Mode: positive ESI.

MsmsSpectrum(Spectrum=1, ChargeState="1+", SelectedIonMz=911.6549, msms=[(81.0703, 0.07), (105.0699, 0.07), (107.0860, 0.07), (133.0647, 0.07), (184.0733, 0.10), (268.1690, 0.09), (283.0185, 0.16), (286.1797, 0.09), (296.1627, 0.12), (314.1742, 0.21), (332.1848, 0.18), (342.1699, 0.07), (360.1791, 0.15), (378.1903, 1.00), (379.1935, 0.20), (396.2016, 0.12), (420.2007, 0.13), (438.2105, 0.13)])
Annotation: Low-mass fragments fit 107.0860 C8H11+, 105.0699 C8H9+, 81.0703 C6H9+. No formula scored well. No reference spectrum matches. RT 252 s.

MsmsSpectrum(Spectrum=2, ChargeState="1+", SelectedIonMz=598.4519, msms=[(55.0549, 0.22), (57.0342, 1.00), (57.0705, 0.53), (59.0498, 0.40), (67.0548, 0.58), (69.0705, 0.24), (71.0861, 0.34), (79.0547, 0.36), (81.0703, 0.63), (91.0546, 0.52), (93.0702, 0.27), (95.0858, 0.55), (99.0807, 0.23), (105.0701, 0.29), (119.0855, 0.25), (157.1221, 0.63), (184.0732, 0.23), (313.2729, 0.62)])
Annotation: Likely formula C30H60O10 ([M+NH4]+, ion C30H64NO10+). Class: Organooxygen compounds. This scan alone may not settle the call. RT 182 s.
Candidates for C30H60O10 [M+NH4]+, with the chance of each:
- 0.14 C=CCOCC(C)OCC(C)OCC(C)OCC(C)OCC(C)OCC(C)OCC(C)OCC(C)OCC(C)O (in silico)
- 0.04 C=CCOC(C)COC(C)COC(C)COC(C)COC(C)COC(C)COC(C)COC(C)COC(C)CO (in silico)
- 0.82 not listed

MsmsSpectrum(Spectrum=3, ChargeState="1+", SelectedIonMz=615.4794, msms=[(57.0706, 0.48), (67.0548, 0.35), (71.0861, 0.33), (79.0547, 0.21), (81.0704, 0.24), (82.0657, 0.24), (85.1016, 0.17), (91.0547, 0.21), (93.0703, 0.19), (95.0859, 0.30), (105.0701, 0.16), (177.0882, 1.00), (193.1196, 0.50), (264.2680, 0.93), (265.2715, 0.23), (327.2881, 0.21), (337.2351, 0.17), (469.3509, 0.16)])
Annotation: Low-mass fragments fit 71.0861 C5H11+, 67.0548 C5H7+, 57.0706 C4H9+. No formula scored well. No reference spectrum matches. RT 244 s.

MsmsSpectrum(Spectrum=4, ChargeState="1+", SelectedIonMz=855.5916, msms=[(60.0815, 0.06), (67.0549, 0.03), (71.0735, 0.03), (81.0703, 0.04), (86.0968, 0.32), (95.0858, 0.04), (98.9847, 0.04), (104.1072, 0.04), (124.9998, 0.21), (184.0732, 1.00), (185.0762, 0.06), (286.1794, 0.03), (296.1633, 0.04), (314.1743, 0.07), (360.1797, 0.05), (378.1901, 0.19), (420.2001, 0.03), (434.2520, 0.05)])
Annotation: Low-mass fragments fit 86.0968 C5H12N+, 60.0815 C3H10N+. No formula scored well. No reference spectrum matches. RT 230 s.

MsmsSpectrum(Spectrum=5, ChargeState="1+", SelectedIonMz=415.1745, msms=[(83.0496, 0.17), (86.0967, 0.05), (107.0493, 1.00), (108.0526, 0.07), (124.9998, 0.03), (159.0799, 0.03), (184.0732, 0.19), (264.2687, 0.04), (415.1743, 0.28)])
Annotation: Low-mass fragments fit 107.0493 C7H7O+, 86.0967 C5H12N+, 83.0496 C5H7O+. No formula scored well. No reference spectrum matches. RT 224 s.

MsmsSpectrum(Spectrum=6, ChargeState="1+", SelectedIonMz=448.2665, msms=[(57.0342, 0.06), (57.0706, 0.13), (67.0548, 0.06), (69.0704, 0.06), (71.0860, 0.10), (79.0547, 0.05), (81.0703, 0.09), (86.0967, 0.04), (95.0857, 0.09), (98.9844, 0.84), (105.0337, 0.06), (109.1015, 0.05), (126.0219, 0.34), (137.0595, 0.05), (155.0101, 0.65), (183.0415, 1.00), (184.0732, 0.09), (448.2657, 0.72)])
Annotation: Low-mass fragments fit 95.0857 C7H11+, 71.0860 C5H11+, 57.0706 C4H9+. Ranked ion formulas (unconfirmed): C23H39NNaO6+ 0.10. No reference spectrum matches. RT 183 s.

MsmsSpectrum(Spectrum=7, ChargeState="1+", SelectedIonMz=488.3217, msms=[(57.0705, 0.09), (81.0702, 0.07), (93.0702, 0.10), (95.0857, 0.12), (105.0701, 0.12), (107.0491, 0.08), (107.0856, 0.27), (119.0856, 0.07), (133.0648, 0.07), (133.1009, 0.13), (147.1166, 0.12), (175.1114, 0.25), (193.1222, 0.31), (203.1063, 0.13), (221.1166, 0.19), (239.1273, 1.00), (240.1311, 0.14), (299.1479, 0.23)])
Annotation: Low-mass fragments fit 147.1166 C11H15+, 133.1009 C10H13+, 107.0856 C8H11+. No formula scored well. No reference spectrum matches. RT 188 s.

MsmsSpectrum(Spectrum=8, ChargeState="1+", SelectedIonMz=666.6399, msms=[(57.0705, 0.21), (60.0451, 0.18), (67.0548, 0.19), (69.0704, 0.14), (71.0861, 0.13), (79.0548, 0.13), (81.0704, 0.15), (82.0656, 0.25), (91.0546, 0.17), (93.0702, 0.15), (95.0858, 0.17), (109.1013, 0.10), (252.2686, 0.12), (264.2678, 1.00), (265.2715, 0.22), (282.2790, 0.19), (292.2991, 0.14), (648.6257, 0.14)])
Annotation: Composition C42H84NO4+; not identified further. Class: Sphingolipids. RT 245 s.

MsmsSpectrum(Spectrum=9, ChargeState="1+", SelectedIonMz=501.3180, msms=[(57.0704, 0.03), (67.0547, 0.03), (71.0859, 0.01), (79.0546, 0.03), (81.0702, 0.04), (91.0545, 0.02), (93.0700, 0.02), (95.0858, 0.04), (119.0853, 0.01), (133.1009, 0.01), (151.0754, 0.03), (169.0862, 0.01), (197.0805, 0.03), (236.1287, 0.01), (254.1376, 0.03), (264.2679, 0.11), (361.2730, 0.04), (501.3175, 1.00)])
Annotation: Low-mass fragments fit 95.0858 C7H11+, 81.0702 C6H9+, 79.0546 C6H7+. No formula scored well. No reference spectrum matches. RT 208 s.

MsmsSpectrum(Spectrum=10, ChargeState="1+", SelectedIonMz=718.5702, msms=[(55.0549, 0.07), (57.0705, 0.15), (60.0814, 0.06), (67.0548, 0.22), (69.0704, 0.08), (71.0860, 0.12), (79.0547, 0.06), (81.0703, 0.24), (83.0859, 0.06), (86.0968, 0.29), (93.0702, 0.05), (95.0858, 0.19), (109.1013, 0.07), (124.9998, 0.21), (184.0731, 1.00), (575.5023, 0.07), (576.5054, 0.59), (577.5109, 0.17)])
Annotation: Low-mass fragments fit 86.0968 C5H12N+, 81.0703 C6H9+, 67.0548 C5H7+. No formula scored well. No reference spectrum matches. RT 232 s.

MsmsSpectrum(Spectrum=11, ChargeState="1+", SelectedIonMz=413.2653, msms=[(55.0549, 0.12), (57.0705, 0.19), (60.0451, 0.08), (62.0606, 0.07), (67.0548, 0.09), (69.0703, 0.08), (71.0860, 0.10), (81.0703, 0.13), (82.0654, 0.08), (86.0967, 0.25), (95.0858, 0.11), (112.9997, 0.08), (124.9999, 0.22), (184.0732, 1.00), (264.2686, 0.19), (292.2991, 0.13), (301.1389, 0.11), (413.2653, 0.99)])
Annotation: Low-mass fragments fit 86.0967 C5H12N+, 81.0703 C6H9+, 57.0705 C4H9+. No formula scored well. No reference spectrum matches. RT 219 s.

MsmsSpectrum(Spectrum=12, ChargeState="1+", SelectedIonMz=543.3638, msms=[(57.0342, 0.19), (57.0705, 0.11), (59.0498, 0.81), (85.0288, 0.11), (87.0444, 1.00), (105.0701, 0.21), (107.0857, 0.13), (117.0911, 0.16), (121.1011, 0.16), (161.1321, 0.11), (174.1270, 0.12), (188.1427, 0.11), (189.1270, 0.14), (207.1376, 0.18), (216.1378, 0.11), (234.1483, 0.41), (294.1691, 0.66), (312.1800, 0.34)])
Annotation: Low-mass fragments fit 105.0701 C8H9+, 87.0444 C4H7O2+, 59.0498 C3H7O+. Ranked ion formulas (unconfirmed): C28H51N2O8+ 0.43. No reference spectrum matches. RT 193 s.

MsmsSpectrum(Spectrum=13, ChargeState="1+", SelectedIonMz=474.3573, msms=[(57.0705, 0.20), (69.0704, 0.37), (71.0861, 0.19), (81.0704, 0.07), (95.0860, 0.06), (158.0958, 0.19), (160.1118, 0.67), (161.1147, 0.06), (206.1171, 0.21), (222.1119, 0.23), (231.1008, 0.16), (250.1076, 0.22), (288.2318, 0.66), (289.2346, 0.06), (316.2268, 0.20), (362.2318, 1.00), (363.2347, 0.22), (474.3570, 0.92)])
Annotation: Composition C29H48NO4+; not identified further. RT 230 s.

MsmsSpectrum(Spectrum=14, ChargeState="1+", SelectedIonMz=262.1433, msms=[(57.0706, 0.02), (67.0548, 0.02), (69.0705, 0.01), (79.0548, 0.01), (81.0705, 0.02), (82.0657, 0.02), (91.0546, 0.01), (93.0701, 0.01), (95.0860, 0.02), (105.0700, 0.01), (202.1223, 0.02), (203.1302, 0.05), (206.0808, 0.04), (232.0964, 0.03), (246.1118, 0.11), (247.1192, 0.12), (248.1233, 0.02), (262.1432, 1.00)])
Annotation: Neutral losses: C4H8 to 206.0808, C2H4O2 to 202.1223. Likely formula C15H19NO3 ([M+H]+, ion C15H20NO3+). RT 184 s.

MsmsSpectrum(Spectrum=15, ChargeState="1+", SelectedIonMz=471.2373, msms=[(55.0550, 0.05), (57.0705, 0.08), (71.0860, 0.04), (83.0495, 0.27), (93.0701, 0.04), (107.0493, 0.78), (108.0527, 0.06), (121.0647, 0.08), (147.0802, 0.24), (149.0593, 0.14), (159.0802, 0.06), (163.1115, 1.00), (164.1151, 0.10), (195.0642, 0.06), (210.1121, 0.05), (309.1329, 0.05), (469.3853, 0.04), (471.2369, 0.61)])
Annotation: Composition C27H35O7+; not identified further. This scan alone may not settle the call. RT 224 s.
Candidates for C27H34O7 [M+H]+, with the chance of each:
- 0.14 CC(C)(C)c1cc(CCC(=O)OCC2(COC(=O)CCc3ccc(O)cc3)COC2)ccc1O (in silico)
- 0.86 not listed

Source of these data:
Instrument: Q Exactive Plus
Sample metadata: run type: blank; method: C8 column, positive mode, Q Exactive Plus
Project: carnitine treatment, acute stage Chagas disease, liver and oesophagus, positive mode
Keywords: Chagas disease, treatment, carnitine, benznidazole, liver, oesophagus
